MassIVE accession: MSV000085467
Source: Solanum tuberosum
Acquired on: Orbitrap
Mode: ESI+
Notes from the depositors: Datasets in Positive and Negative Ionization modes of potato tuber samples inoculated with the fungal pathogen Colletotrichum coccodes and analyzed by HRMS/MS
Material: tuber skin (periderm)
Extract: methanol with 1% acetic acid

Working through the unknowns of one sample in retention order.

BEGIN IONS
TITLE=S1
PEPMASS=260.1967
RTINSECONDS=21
260.1972 177 C12H26N3O3+ (precursor)
243.1699 81 C12H23N2O3+ (NH3 lost)
147.1127 76 C6H15N2O2+
147.0762 181 C5H11N2O3+
130.0498 140 C5H8NO3+
129.1023 105 C6H13N2O+
101.1078 42 C5H13N2+
86.0970 215 C5H12N+
84.0813 999 C5H10N+
72.0815 40 C4H10N+
END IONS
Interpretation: [M+H]+ of C12H25N3O3; a weak lead is H-Lys-Leu-OH, CC(C)CC(NC(=O)C(N)CCCCN)C(=O)O or something close to it. Likely class: Carboxylic acids and derivatives. (p = 0.56).
Chance of each structure for C12H25N3O3 [M+H]+: H-Lys-Leu-OH, CC(C)CC(NC(=O)C(N)CCCCN)C(=O)O 0.56; Lysyl-Isoleucine, CCC(C)C(NC(=O)C(N)CCCCN)C(=O)O 0.04; none of these 0.40

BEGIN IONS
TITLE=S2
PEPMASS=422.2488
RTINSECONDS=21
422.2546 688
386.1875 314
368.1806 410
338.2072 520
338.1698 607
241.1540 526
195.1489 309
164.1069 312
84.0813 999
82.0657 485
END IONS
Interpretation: By mass alone: 164.1069 C10H14NO+, 84.0813 C5H10N+, 82.0657 C5H8N+. Possible markers: 84.0813 (lysine or pipecolate immonium). Formula: undetermined. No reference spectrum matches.

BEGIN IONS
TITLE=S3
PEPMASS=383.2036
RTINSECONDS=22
383.2030 999 C16H27N6O5+ (precursor)
366.1759 67
209.0914 127 C10H13N2O3+
181.0970 301 C9H13N2O2+
175.1187 123 C6H15N4O2+
158.0924 162 C6H12N3O2+
116.0708 149 C5H10NO2+
112.0871 78 C5H10N3+
84.0450 99 C4H6NO+
70.0659 803 C4H8N+
END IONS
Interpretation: [M+H]+ of C16H26N6O5; a weak lead is PyroGlu-Pro-Arg, NC(N)=NCCCC(NC(=O)C1CCCN1C(=O)C1CCC(=O)N1)C(=O)O or something close to it. (p = 0.55).
Chance of each structure for C16H26N6O5 [M+H]+: PyroGlu-Pro-Arg, NC(N)=NCCCC(NC(=O)C1CCCN1C(=O)C1CCC(=O)N1)C(=O)O 0.55; none of these 0.45

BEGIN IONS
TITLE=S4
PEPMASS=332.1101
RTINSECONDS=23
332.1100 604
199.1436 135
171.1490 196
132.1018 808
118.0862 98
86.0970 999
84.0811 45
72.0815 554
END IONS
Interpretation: By mass alone: 171.1490 C9H19N2O+, 132.1018 C6H14NO2+, 118.0862 C5H12NO2+, 86.0970 C5H12N+. Possible markers: 86.0970 (leucine or isoleucine immonium). Formula: undetermined. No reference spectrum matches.

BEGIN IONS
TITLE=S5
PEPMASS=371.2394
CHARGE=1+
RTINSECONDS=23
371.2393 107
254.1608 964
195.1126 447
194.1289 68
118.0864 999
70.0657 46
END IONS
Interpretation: By mass alone: 118.0864 C5H12NO2+. Formula: undetermined. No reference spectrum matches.

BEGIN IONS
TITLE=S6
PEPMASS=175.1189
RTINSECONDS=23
175.1189 603 C6H15N4O2+ (precursor)
158.0925 135 C6H12N3O2+ (NH3 lost)
130.0975 198 C5H12N3O+ (CH3NO lost)
129.1023 242
118.0865 229 C5H12NO2+ (piece *CCCC(N)C(=O)O)
116.0708 451 C5H10NO2+ (piece *CCCC(N)C(=O)O)
112.0871 73 C5H10N3+ (CH5NO2 lost)
72.0815 519 C4H10N+
70.0659 999 C4H8N+
60.0565 527
END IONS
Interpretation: [M+H]+ of C6H14N4O2, probably Arginine, NC(N)=NCCCC(N)C(=O)O. Likely class: Carboxylic acids and derivatives. (p = 0.83).
Chance of each structure for C6H14N4O2 [M+H]+: Arginine, NC(N)=NCCCC(N)C(=O)O 0.83; none of these 0.17

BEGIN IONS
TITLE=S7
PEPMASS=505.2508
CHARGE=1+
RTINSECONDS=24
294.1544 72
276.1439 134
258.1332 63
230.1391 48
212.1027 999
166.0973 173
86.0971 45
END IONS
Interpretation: By mass alone: 166.0973 C8H12N3O+. Tentative formulas, best first: C21H37N4O10+, score 0.23. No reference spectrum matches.

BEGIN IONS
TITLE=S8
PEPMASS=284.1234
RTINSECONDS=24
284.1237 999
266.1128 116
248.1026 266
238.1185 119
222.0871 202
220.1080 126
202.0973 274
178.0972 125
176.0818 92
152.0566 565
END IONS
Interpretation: Losses from the precursor: H2O to 266.1128, 2 H2O to 248.1026, CH2O2 to 238.1185, CH2O2 + H2O to 220.1080. Formula: undetermined. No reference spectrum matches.

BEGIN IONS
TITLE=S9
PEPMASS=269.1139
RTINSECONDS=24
269.1111 306 C12H17N2O5+ (precursor)
223.1072 278 C11H15N2O3+ (CH2O2 lost)
182.0811 862 C9H12NO3+ (C3H5NO2 lost)
165.0545 601 C9H9O3+
137.0660 354
136.0757 810 C8H10NO+
136.0618 365
123.0443 129 C7H7O2+
110.0715 609
60.0452 999 C2H6NO+
END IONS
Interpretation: [M+H]+ of C12H16N2O5; a weak lead is Ser-Tyr, NC(CO)C(=O)NC(Cc1ccc(O)cc1)C(=O)O or something close to it. (p = 0.55).
Chance of each structure for C12H16N2O5 [M+H]+: Ser-Tyr, NC(CO)C(=O)NC(Cc1ccc(O)cc1)C(=O)O 0.55; none of these 0.45

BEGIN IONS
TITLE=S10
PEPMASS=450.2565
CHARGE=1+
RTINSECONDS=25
450.2550 999 C18H36N5O8+ (precursor)
355.1864 115 C17H27N2O6+ (CH9N3O2 lost)
337.1712 97 C12H25N4O7+
330.2118 86
288.2039 120 C12H26N5O3+
227.1387 151 C11H19N2O3+
181.1337 87 C10H17N2O+
112.0872 110 C5H10N3+
86.0971 100 C5H12N+
70.0659 433 C4H8N+
END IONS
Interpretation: Ion C18H36N5O8+, likely [M+H]+ of C18H35N5O8; structure open. Likely class: Carboxylic acids and derivatives. (p = 0.89)

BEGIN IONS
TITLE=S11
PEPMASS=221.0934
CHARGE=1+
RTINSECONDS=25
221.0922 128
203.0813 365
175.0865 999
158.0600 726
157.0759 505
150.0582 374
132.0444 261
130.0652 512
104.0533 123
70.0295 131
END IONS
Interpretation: By mass alone: 157.0759 C10H9N2+, 130.0652 C9H8N+. Possible markers: 130.0652 (indole methylene). Formula: undetermined. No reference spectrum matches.

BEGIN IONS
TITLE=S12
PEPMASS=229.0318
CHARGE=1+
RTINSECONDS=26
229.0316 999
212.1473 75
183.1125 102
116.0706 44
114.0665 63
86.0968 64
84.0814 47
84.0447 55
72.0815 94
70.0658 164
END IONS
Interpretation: Formula: undetermined. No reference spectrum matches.

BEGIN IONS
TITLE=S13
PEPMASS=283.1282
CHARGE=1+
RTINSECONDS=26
265.1306 117
237.1220 87
182.0810 415 C9H12NO3+
166.0975 87
165.0545 220 C9H9O3+
136.0756 272 C8H10NO+
112.0871 85
74.0608 999 C3H8NO+
70.0659 277 C4H8N+
56.0504 98 C3H6N+
END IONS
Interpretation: [M+H]+ of C13H18N2O5; probably Thr-Tyr, CC(O)C(N)C(=O)NC(Cc1ccc(O)cc1)C(=O)O or a near isomer. Likely class: Carboxylic acids and derivatives. (p = 0.74).
Chance of each structure for C13H18N2O5 [M+H]+: Thr-Tyr, CC(O)C(N)C(=O)NC(Cc1ccc(O)cc1)C(=O)O 0.74; none of these 0.26

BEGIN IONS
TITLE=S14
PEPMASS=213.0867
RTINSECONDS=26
195.0763 999 C9H11N2O3+ (H2O lost)
185.1282 149
181.0470 57
167.1007 52
153.0657 200 C7H9N2O2+ (C2H4O2 lost)
125.0710 735 C6H9N2O+ (C3H4O3 lost)
86.0970 57
70.0659 113 C4H8N+
END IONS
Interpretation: [M+H]+ of C9H12N2O4; a weak lead is O=C(O)CC1NC(=O)C2CCCN2C1=O or something close to it. (p = 0.56).
Chance of each structure for C9H12N2O4 [M+H]+: O=C(O)CC1NC(=O)C2CCCN2C1=O 0.56; none of these 0.44

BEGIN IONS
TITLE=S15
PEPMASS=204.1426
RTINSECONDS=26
204.1423 61 C10H22NOS+ (precursor)
158.1175 372
112.1123 69 C7H14N+ (C3H8OS lost)
97.0289 63
96.0448 51
87.1003 931
86.0970 999 C5H12N+
85.0288 68
84.0449 72 C4H6NO+
60.0452 855 C2H6NO+
END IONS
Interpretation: Ion C10H22NOS+, likely [M+H]+ of C10H21NOS; structure open. (p = 0.73)

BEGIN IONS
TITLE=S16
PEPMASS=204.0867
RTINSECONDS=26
204.0865 150 C8H14NO5+ (precursor)
158.1174 385
130.0498 49 C5H8NO3+ (C3H6O2 lost)
112.1125 55
97.0289 55 C5H5O2+
87.1002 999
86.0970 946 C5H12N+
85.0289 64 C4H5O2+
84.0450 54 C4H6NO+
60.0452 704 C2H6NO+
END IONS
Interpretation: Composition C8H14NO5+; not identified further. (p = 0.99)

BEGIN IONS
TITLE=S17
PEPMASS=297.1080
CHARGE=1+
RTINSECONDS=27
297.1082 257 C13H17N2O6+ (precursor)
251.1024 367 C12H15N2O4+ (CH2O2 lost)
216.0655 200 C12H10NO3+ (CH7NO3 lost)
182.0812 639 C9H12NO3+
165.0545 617 C9H9O3+
136.0757 999 C8H10NO+
123.0442 221 C7H7O2+
119.0494 175 C8H7O+
88.0399 430 C3H6NO2+
85.0403 266 C3H5N2O+
END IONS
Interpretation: [M+H]+ of C13H16N2O6; probably Aspartyltyrosine, NC(CC(=O)O)C(=O)NC(Cc1ccc(O)cc1)C(=O)O or a near isomer. Likely class: Carboxylic acids and derivatives. (p = 0.73).
Chance of each structure for C13H16N2O6 [M+H]+: Aspartyltyrosine, NC(CC(=O)O)C(=O)NC(Cc1ccc(O)cc1)C(=O)O 0.73; NC(CC(=O)NC(Cc1ccc(O)cc1)C(=O)O)C(=O)O 0.04; none of these 0.23

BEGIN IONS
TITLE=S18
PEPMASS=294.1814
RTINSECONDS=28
294.1812 225 C15H24N3O3+ (precursor)
276.1440 548
258.1331 273
230.1384 301
147.0763 171 C5H11N2O3+
130.0499 144 C5H8NO3+
129.1022 164 C6H13N2O+
120.0809 351 C8H10N+
86.0971 161 C5H12N+
84.0814 999 C5H10N+
END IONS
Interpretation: Ion C15H24N3O3+, likely [M+H]+ of C15H23N3O3; structure open. (p = 0.88).
Chance of each structure for C15H23N3O3 [M+H]+: Lysylphenylalanine, NCCCCC(N)C(=O)NC(Cc1ccccc1)C(=O)O 0.47; phenylalanyllysine, NCCCCC(NC(=O)C(N)Cc1ccccc1)C(=O)O 0.06; none of these 0.47

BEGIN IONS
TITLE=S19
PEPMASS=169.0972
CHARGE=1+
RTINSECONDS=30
169.0971 999 C8H13N2O2+ (precursor)
141.1022 60 C7H13N2O+ (CO lost)
98.0605 193 C5H8NO+ (C3H5NO lost)
72.0452 65 C3H6NO+ (C5H7NO lost)
70.0659 625 C4H8N+ pyrrolinium (proline/pyrrolidine immonium)
END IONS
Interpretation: [M+H]+ of C8H12N2O2, probably Cyclo(-Ala-Pro), CC1N=C(O)C2CCCN2C1=O. Likely class: Carboxylic acids and derivatives. (p = 0.71).
Chance of each structure for C8H12N2O2 [M+H]+: Cyclo(-Ala-Pro), CC1N=C(O)C2CCCN2C1=O 0.71; none of these 0.29

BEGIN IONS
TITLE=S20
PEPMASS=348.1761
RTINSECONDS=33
348.1758 70 C14H26N3O7+ (precursor)
229.1182 70 C10H17N2O4+
201.1231 397 C9H17N2O3+
173.1283 999 C8H17N2O2+
148.0603 271 C5H10NO4+
130.0498 84 C5H8NO3+
128.1070 77 C7H14NO+
87.0559 123 C3H7N2O+
86.0970 801 C5H12N+
60.0452 141 C2H6NO+
END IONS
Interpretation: Ion C14H26N3O7+, likely [M+H]+ of C14H25N3O7; structure open. (p = 1.00).
Chance of each structure for C14H25N3O7 [M+H]+: Leu-Ser-Glu, CC(C)CC(N)C(=O)NC(CO)C(=O)NC(CCC(=O)O)C(=O)O 0.17; none of these 0.83

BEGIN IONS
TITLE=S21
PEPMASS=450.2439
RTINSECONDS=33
396.2129 509 C19H30N3O6+ (3 H2O lost)
366.2019 999 C18H28N3O5+ (CH8O4 lost)
297.1809 263 C15H25N2O4+
279.1702 286
249.1591 927
216.1228 952 C10H18NO4+
198.1123 734 C10H16NO3+
180.1017 436 C10H14NO2+
150.0912 683 C9H12NO+
72.0815 640 C4H10N+
END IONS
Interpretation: Ion C19H36N3O9+, likely [M+H]+ of C19H35N3O9; structure open. A better scan would help confirm this. (p = 0.81)

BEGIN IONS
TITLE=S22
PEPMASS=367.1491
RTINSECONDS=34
367.1497 132 C17H23N2O7+ (precursor)
350.1228 107 C17H20NO7+ (NH3 lost)
247.1070 100
230.0809 353 C13H12NO3+
205.0970 381 C11H13N2O2+
188.0705 999 C11H10NO2+
146.0600 309 C9H8NO+
144.0804 110 C10H10N+
120.0809 77 C8H10N+
85.0290 84 C4H5O2+
END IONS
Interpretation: [M+H]+ of C17H22N2O7; a weak lead is 1-beta-D-Glucopyranosyl-L-tryptophan, NC(Cc1cn(C2OC(CO)C(O)C(O)C2O)c2ccccc12)C(=O)O or something close to it. (p = 0.60).
Chance of each structure for C17H22N2O7 [M+H]+: Tryptophan 2-C-mannoside, NC(Cc1c(C2OC(CO)C(O)C(O)C2O)[nH]c2ccccc12)C(=O)O 0.29; 1-beta-D-Glucopyranosyl-L-tryptophan, NC(Cc1cn(C2OC(CO)C(O)C(O)C2O)c2ccccc12)C(=O)O 0.09; NC(Cc1c[nH]c2ccccc12)C(=O)OC1C(O)OC(CO)C(O)C1O 0.04; none of these 0.58

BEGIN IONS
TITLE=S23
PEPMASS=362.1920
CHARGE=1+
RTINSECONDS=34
362.1907 61 C15H28N3O7+ (precursor)
243.1336 268 C11H19N2O4+
231.0972 122 C9H15N2O5+
215.1389 279 C10H19N2O3+
201.1231 155 C9H17N2O3+
187.1439 155 C9H19N2O2+
120.0656 134 C4H10NO3+
102.0553 113 C4H8NO2+
86.0970 999 C5H12N+
84.0450 79 C4H6NO+
END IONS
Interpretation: [M+H]+ of C15H27N3O7; a weak lead is Leu-Thr-Glu, CC(C)CC(N)C(=O)NC(C(=O)NC(CCC(=O)O)C(=O)O)C(C)O or something close to it. Likely class: Polypeptides. (p = 0.51).
Chance of each structure for C15H27N3O7 [M+H]+: Leu-Glu-Thr, CC(C)CC(N)C(=O)NC(CCC(=O)O)C(=O)NC(C(=O)O)C(C)O 0.09; Ile-Glu-Thr, CCC(C)C(N)C(=O)NC(CCC(=O)O)C(=O)NC(C(=O)O)C(C)O 0.05; Leu-Thr-Glu, CC(C)CC(N)C(=O)NC(C(=O)NC(CCC(=O)O)C(=O)O)C(C)O 0.04; none of these 0.82

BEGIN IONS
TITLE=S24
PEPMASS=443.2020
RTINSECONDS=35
425.1919 284 C20H29N2O8+ (H2O lost)
407.1815 614 C20H27N2O7+ (2 H2O lost)
359.1597 999 C19H23N2O5+ (CH8O4 lost)
245.1325 576 C19H17+
244.1292 576
150.0914 444 C9H12NO+
147.0764 280 C5H11N2O3+
136.0756 338 C8H10NO+
72.0815 542 C4H10N+
70.0659 629 C4H8N+
END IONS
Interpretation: Ion C20H31N2O9+, likely [M+H]+ of C20H30N2O9; structure open. (p = 0.77).
Chance of each structure for C20H30N2O9 [M+H]+: CC(C)C(NC(=O)C(Cc1ccc(O)cc1)NCC(=O)C(O)C(O)C(O)CO)C(=O)O (in silico) 0.06; CC(C)C(NCC1(O)OCC(O)C(O)C1O)C(=O)NC(Cc1ccc(O)cc1)C(=O)O 0.04; none of these 0.90

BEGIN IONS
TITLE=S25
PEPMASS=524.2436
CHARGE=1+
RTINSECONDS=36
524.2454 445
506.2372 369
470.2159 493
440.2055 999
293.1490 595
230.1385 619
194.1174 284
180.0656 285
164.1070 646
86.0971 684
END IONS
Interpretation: By mass alone: 164.1070 C10H14NO+, 86.0971 C5H12N+. Possible markers: 86.0971 (leucine or isoleucine immonium). Formula: undetermined. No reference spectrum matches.

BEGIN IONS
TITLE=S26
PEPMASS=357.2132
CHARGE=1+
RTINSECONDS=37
357.2126 386 C16H29N4O5+ (precursor)
244.1290 424 C10H18N3O4+
211.1441 85 C11H19N2O2+
183.1492 82 C10H19N2O+
169.0970 227 C8H13N2O2+
141.1021 212 C7H13N2O+
129.1023 78 C6H13N2O+
86.0970 204 C5H12N+
84.0815 69 C5H10N+
70.0659 999 C4H8N+
END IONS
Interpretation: [M+H]+ of C16H28N4O5; a weak lead is Ile-Pro-Gln, CCC(C)C(N)C(=O)N1CCCC1C(=O)NC(CCC(N)=O)C(=O)O or something close to it. (p = 0.52).
Chance of each structure for C16H28N4O5 [M+H]+: Leu-Pro-Gln, CC(C)CC(N)C(=O)N1CCCC1C(=O)NC(CCC(N)=O)C(=O)O 0.24; Ile-Pro-Gln, CCC(C)C(N)C(=O)N1CCCC1C(=O)NC(CCC(N)=O)C(=O)O 0.15; none of these 0.61

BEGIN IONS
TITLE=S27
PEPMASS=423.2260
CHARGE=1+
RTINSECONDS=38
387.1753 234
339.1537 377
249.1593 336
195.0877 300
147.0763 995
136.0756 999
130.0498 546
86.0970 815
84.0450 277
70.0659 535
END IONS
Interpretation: By mass alone: 147.0763 C5H11N2O3+, 136.0756 C8H10NO+, 130.0498 C5H8NO3+, 86.0970 C5H12N+, 84.0450 C4H6NO+. Possible markers: 136.0756 (tyrosine immonium), 86.0970 (leucine or isoleucine immonium), 84.0450 (glutamate or glutamine fragment). Formula: undetermined. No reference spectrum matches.

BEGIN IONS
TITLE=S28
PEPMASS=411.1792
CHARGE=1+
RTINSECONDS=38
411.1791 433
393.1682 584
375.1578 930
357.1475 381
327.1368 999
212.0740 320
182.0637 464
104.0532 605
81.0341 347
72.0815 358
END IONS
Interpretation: Losses from the precursor: H2O to 393.1682, 2 H2O to 375.1578, 3 H2O to 357.1475. By mass alone: 81.0341 C5H5O+. Tentative formulas, best first: C16H31N2O8S+, score 0.16. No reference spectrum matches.

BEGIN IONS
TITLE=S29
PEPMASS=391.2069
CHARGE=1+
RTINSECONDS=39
391.2062 319 C17H31N2O8+ (precursor)
373.1966 341 C17H29N2O7+ (H2O lost)
355.1859 999 C17H27N2O6+ (2 H2O lost)
214.1074 288 C10H16NO4+
203.1388 432 C9H19N2O3+
196.0965 184 C10H14NO3+
132.1019 462 C6H14NO2+
86.0970 551 C5H12N+
81.0341 200 C5H5O+
70.0659 451 C4H8N+
END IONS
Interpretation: Ion C17H31N2O8+, likely [M+H]+ of C17H30N2O8; structure open. Likely class: Carboxylic acids and derivatives. (p = 0.80)

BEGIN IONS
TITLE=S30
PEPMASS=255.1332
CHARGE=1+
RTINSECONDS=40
255.1312 202 C12H19N2O4+ (precursor)
237.1232 106 C12H17N2O3+ (H2O lost)
219.1131 69 C12H15N2O2+ (2 H2O lost)
176.1065 88 C11H14NO+ (CH5NO3 lost)
175.1228 994 C11H15N2+ (CH4O4 lost)
158.0965 156 C11H12N+ (CH7NO4 lost)
148.1120 999 C10H14N+
142.0473 64
94.0656 104 C6H8N+
84.0814 208 C5H10N+
END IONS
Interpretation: [M+H]+ of C12H18N2O4, probably pyrraline, NC(CCCCn1c(C=O)ccc1CO)C(=O)O. Likely class: Carboxylic acids and derivatives. (p = 0.70).
Chance of each structure for C12H18N2O4 [M+H]+: pyrraline, NC(CCCCn1c(C=O)ccc1CO)C(=O)O 0.70; NC(CCCCc1cc(CO)[nH]c1C=O)C(=O)O 0.04; none of these 0.26

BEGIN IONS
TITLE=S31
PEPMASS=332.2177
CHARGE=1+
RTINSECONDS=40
215.1386 82 C10H19N2O3+
213.1595 249 C11H21N2O2+
197.1284 47 C10H17N2O2+
185.1647 346 C10H21N2O+
102.0554 47 C4H8NO2+
90.0555 55 C3H8NO2+
86.0970 999 C5H12N+
84.0451 56 C4H6NO+
72.0815 364 C4H10N+
70.0658 47 C4H8N+
END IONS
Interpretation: [M+H]+ of C15H29N3O5; a weak lead is Leu-Val-Thr, CC(C)CC(N)C(=O)NC(C(=O)NC(C(=O)O)C(C)O)C(C)C or something close to it. Likely class: Polypeptides. (p = 0.50).
Chance of each structure for C15H29N3O5 [M+H]+: Leu-Val-Thr, CC(C)CC(N)C(=O)NC(C(=O)NC(C(=O)O)C(C)O)C(C)C 0.09; Val-Leu-Thr, CC(C)CC(NC(=O)C(N)C(C)C)C(=O)NC(C(=O)O)C(C)O 0.05; Ile-Val-Thr, CCC(C)C(N)C(=O)NC(C(=O)NC(C(=O)O)C(C)O)C(C)C 0.04; none of these 0.82

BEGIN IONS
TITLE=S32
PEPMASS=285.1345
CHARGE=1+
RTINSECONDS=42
285.1343 999 C15H17N4O2+ (precursor)
268.1077 69 C15H14N3O2+ (NH3 lost)
257.1394 119 C14H17N4O+ (CO lost)
212.1181 243 C13H14N3+ (C2H3NO2 lost)
166.0611 129 C7H8N3O2+
120.0810 219 C8H10N+
110.0716 819 C5H8N3+
83.0610 55 C4H7N2+
82.0531 73
END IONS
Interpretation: [M+H]+ of C15H16N4O2; probably CYCLO(-HIS-PHE), O=C1NC(Cc2cnc[nH]2)C(=O)NC1Cc1ccccc1 or a near isomer. Likely class: Carboxylic acids and derivatives. (p = 0.71).
Chance of each structure: CYCLO(-HIS-PHE), O=C1NC(Cc2cnc[nH]2)C(=O)NC1Cc1ccccc1 as [M+H]+ 0.71; Phe-his, NC(Cc1ccccc1)C(=O)NC(Cc1cnc[nH]1)C(=O)O as [M+H-H2O]+ 0.09; none of these 0.20

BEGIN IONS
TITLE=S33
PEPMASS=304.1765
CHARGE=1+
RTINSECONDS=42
304.1768 999 C15H22N5O2+ (precursor)
245.1284 807 C14H17N2O2+ (CH5N3 lost)
217.1334 345 C13H17N2O+ (C2H5N3O lost)
145.0605 98
143.1179 109 C7H15N2O+
132.1020 217 C6H14NO2+
120.0810 103 C8H10N+
98.0605 156 C5H8NO+
86.0971 477 C5H12N+
70.0296 95 C3H4NO+
END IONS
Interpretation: [M+H]+ of C15H21N5O2; probably N=C(N)NCCCC1NC(=O)C(Cc2ccccc2)NC1=O or a near isomer. Likely class: Carboxylic acids and derivatives. (p = 0.71).
Chance of each structure for C15H21N5O2 [M+H]+: N=C(N)NCCCC1NC(=O)C(Cc2ccccc2)NC1=O 0.71; none of these 0.29

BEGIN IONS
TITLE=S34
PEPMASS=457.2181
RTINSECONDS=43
421.1973 432 C21H29N2O7+ (2 H2O lost)
373.1758 786 C20H25N2O5+ (CH8O4 lost)
245.1321 585 C19H17+
244.1289 707
230.1384 407 C11H20NO4+
229.1548 285 C11H21N2O3+
164.1069 449 C10H14NO+
147.0764 361 C5H11N2O3+
86.0971 838 C5H12N+
70.0659 999 C4H8N+
END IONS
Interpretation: Ion C21H33N2O9+, likely [M+H]+ of C21H32N2O9; structure open. Likely class: Carboxylic acids and derivatives. A better scan would help confirm this. (p = 0.83)
